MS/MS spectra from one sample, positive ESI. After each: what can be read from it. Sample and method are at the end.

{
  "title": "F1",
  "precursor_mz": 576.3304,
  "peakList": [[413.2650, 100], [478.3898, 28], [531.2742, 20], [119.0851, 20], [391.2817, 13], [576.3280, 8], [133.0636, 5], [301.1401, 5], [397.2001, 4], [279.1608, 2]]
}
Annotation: Neutral losses: C2H7N to 531.2742. Low-mass fragments fit 119.0851 C9H11+. No confident formula. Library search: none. RT = 3.5 min

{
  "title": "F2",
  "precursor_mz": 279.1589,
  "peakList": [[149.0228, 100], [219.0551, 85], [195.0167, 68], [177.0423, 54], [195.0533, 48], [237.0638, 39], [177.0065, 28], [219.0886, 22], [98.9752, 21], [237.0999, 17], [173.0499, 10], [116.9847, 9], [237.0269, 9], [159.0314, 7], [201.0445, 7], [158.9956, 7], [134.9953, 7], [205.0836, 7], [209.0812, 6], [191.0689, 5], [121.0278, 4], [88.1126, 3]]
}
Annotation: Likely formula C16H22O4 ([M+H]+, ion C16H23O4+). Some main peaks are unassigned, so the spectrum may be mixed. RT = 3.6 min

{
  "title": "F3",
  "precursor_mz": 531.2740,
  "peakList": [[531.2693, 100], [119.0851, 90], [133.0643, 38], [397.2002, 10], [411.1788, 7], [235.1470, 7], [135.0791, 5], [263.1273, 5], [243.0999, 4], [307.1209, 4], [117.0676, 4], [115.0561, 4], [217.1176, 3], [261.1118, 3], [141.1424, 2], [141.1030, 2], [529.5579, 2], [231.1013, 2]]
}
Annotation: Low-mass fragments fit 119.0851 C9H11+. Candidate ion formulas, none certain: C28H44NaO6S+ 0.15. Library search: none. RT = 3.6 min

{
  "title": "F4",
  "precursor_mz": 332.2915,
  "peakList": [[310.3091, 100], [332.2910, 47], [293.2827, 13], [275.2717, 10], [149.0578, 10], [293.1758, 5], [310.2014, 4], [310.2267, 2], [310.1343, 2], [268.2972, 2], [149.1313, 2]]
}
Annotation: Ion formula probably C20H39NNaO+. Some main peaks are unassigned, so the spectrum may be mixed. RT = 3.7 min

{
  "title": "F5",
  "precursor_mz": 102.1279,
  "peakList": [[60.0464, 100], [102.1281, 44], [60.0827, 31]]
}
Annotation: Ion formula probably C6H16N+. Some main peaks are unassigned, so the spectrum may be mixed. RT = 3.7 min

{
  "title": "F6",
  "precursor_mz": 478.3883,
  "peakList": [[88.1127, 100, "C5H14N+"], [383.3294, 42, "C27H43O+ (C2H9NO3 lost)"], [478.3864, 39, "C29H52NO4+ (precursor)"]]
}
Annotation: Ion formula probably C29H52NO4+. A better scan would help confirm this. (p = 0.75). RT = 3.7 min

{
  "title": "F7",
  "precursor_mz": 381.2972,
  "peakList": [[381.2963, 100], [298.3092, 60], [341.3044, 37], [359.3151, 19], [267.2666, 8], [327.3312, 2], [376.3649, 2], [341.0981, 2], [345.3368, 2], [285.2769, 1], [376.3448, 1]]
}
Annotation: The ion is C21H42NaO4+. Another ion of the same compound would help confirm this. RT = 3.7 min

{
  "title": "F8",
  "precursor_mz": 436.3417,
  "peakList": [[413.2655, 100], [149.0228, 53, "C8H5O3+"], [391.2846, 35, "C24H39O4+ (C2H7N lost)"], [436.3419, 26, "C26H46NO4+ (precursor)"], [167.0328, 12, "C8H7O4+"], [381.2968, 11, "C23H41O4+ (C3H5N lost)"], [279.1594, 9, "C16H23O4+"], [301.1392, 7], [423.3456, 5], [209.0788, 4], [298.3072, 3], [191.0712, 3], [71.0868, 2], [423.3107, 2], [113.1347, 2]]
}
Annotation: Likely formula C26H42O4 ([M+NH4]+, ion C26H46NO4+). Class: Benzene and substituted derivatives. A better scan would help confirm this. (p = 0.87). RT = 3.7 min

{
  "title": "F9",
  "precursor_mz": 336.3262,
  "peakList": [[310.3103, 100, "C20H40NO+ (C2H2 lost)"], [336.3250, 87, "C22H42NO+ (precursor)"], [319.2975, 52, "C22H39O+ (NH3 lost)"], [301.2866, 17, "C22H37+ (H2O + NH3 lost)"], [121.1017, 10, "C9H13+"], [135.1158, 9, "C10H15+"], [240.2311, 7, "C15H30NO+ (C7H12 lost)"], [212.2014, 7, "C13H26NO+"], [123.1166, 6, "C9H15+"], [55.0559, 6], [69.0719, 6], [147.1171, 5, "C11H15+"], [137.1308, 5], [128.1074, 5, "C7H14NO+"], [81.0708, 5], [142.1205, 5], [170.1512, 5], [319.2236, 4], [161.1344, 4], [67.0554, 4], [151.1468, 4], [109.1051, 4]]
}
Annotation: The ion is C22H42NO+. A better scan would help confirm this. (p = 0.91). RT = 3.9 min

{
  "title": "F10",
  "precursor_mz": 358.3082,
  "peakList": [[358.3060, 100, "C22H41NNaO+ (precursor)"], [336.3246, 51], [310.3100, 40, "C20H40NO+ (C2HNa lost)"], [319.2990, 33, "C22H39O+ (H2NNa lost)"], [301.2904, 10], [341.0916, 9], [149.1337, 2], [235.2451, 2], [274.9741, 2], [175.1467, 1], [292.9843, 1], [293.1722, 1], [247.0557, 1], [336.2002, 1], [219.2087, 1], [165.0680, 1], [184.1690, 1]]
}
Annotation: Ion formula probably C22H41NNaO+. Another ion of the same compound would help confirm this. (p = 0.90). RT = 3.9 min

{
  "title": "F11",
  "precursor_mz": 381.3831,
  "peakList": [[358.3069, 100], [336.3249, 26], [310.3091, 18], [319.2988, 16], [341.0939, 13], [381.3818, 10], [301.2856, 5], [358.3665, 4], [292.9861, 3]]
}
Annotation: The ion is C24H49N2O+. A better scan would help confirm this. Some main peaks are unassigned, so the spectrum may be mixed. RT = 3.9 min

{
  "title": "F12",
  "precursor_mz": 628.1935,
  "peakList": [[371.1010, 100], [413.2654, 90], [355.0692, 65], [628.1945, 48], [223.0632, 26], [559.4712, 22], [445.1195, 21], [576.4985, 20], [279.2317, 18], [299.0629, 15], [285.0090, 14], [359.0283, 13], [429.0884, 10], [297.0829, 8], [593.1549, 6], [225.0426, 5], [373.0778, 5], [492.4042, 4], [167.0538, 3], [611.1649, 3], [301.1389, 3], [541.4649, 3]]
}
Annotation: Reads as siloxane background ion. A better scan would help confirm this. (p = 0.93). RT = 4.0 min

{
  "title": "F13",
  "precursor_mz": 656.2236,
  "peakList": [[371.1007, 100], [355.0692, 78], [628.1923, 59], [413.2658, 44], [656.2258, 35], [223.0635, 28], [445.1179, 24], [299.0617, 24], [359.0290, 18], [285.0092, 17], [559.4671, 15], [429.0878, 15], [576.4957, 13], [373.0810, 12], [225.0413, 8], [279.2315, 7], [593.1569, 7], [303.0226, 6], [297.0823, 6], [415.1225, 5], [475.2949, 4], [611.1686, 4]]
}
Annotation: Reads as siloxane background ion. (p = 0.95). RT = 4.0 min

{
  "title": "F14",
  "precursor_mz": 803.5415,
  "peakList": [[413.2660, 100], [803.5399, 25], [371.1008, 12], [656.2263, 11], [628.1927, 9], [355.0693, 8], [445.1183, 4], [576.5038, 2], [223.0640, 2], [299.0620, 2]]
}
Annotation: Ion formula probably C48H76NaO8+. Class: Steroids and steroid derivatives. (p = 0.80). RT = 4.0 min

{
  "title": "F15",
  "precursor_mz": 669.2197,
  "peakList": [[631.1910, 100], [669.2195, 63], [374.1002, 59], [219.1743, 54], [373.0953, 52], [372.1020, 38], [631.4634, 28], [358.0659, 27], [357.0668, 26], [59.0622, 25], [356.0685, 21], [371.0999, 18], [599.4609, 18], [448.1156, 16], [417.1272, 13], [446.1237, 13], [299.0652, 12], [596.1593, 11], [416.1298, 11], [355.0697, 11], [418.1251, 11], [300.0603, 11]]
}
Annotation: Reads as siloxane background ion. A better scan would help confirm this. (p = 0.93). RT = 4.0 min

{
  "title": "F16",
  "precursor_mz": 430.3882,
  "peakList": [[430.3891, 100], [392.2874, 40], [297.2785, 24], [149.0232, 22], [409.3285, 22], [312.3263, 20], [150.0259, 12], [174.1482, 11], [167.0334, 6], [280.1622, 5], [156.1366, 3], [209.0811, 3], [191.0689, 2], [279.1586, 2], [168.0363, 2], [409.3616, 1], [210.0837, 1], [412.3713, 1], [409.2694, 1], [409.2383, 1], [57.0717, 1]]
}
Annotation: Likely formula C25H51NO4 ([M+H]+, ion C25H52NO4+). RT = 4.1 min

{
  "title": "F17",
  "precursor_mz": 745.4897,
  "peakList": [[745.4881, 100, "C44H65N4O6+ (precursor)"], [219.1740, 99, "C15H23O+"], [728.4601, 13, "C44H62N3O6+ (NH3 lost)"], [163.1109, 4], [672.3989, 2]]
}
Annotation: [M+NH4]+ of C44H61N3O6; best candidate, uncertain: CC(C)(C)c1cc(Cn2c(=O)n(Cc3cc(C(C)(C)C)c(O)c(C(C)(C)C)c3)c(=O)n(Cc3cc(C(C)(C)C)c(O)c(C(C)(C)C)c3)c2=O)ccc1O. Class: Benzene and substituted derivatives. (p = 0.67). RT = 4.3 min.
Chance of each structure for C44H61N3O6 [M+NH4]+: 67% CC(C)(C)c1cc(Cn2c(=O)n(Cc3cc(C(C)(C)C)c(O)c(C(C)(C)C)c3)c(=O)n(Cc3cc(C(C)(C)C)c(O)c(C(C)(C)C)c3)c2=O)ccc1O; 33% other

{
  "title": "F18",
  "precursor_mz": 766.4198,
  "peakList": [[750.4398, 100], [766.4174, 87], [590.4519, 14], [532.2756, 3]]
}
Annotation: Ion formula probably C44H61KN3O6+. Another ion of the same compound would help confirm this. RT = 4.3 min

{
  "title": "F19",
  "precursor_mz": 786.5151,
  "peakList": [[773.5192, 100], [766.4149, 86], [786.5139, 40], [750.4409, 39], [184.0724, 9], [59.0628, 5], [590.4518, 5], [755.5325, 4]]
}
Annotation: Ion formula probably C46H68N5O6+. Another ion of the same compound would help confirm this. Some main peaks are unassigned, so the spectrum may be mixed. RT = 4.3 min

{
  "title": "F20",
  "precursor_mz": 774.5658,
  "peakList": [[756.5512, 100, "C42H79NO8P+ (H2O lost)"], [774.5618, 59, "C42H81NO9P+ (precursor)"], [184.0726, 26, "C5H15NO4P+"], [324.3252, 6, "C21H42NO+"], [312.3254, 5, "C20H42NO+"]]
}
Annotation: A weak lead: PC 34:2;O, C42H80NO9P, [M+H]+. A better scan would help confirm this. (p = 0.69). RT = 4.5 min

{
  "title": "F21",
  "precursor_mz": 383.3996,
  "peakList": [[338.3401, 100, "C22H44NO+ (C2H7N lost)"], [383.3979, 21, "C24H51N2O+ (precursor)"], [321.3142, 15], [303.3030, 9]]
}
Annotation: Ion formula probably C24H51N2O+. (p = 0.83). RT = 4.5 min

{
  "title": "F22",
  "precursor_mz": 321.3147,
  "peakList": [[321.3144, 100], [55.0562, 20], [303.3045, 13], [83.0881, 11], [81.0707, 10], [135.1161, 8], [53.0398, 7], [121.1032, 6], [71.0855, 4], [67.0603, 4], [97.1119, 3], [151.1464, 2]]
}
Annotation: Ion formula probably C22H41O+. RT = 4.5 min

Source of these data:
Species: Homo sapiens
Study design: Human plasma lipidomics after dietary interventions: a saturated versus monounsaturated fat diet for 4 weeks, or overfeeding for 2 weeks. Runs are mostly individual plasma samples plus reference pooled samples.
Material: plasma
Project: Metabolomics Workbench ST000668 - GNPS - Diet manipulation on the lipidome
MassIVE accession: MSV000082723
